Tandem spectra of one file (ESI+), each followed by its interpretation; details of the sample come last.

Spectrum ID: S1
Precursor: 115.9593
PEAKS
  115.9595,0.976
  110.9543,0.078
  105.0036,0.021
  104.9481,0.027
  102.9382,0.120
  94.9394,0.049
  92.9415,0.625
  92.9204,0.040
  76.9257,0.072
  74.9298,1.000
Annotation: Likely inorganic or metal-containing ion. Confidence 0.80. Observed at 602 s.

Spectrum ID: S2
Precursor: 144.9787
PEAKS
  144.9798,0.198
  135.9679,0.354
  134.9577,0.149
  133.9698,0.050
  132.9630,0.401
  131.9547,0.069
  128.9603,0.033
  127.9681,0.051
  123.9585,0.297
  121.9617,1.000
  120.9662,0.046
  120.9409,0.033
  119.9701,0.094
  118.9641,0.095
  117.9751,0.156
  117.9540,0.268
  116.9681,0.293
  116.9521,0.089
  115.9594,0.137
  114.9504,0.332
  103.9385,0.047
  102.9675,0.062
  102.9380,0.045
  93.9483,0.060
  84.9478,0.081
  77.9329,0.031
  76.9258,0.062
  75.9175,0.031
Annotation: Likely inorganic or metal-containing ion. Confidence 0.80. Observed at 602 s.

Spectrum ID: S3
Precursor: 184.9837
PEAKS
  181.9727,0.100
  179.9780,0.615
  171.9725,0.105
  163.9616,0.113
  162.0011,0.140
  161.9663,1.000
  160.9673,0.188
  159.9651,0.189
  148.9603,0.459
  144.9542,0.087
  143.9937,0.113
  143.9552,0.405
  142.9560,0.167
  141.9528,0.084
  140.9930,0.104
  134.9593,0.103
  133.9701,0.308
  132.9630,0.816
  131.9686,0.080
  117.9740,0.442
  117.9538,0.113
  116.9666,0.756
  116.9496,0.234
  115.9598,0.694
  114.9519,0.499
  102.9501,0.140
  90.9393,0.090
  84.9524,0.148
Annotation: Likely inorganic or metal-containing ion. Confidence 0.80. Observed at 604 s.

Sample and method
Species named by the depositors: Homo sapiens
Acquired on: maXis
Sample: method: C18 reverse phase, positive ESI, maXis Impact HD
Project: HMP cultures full set
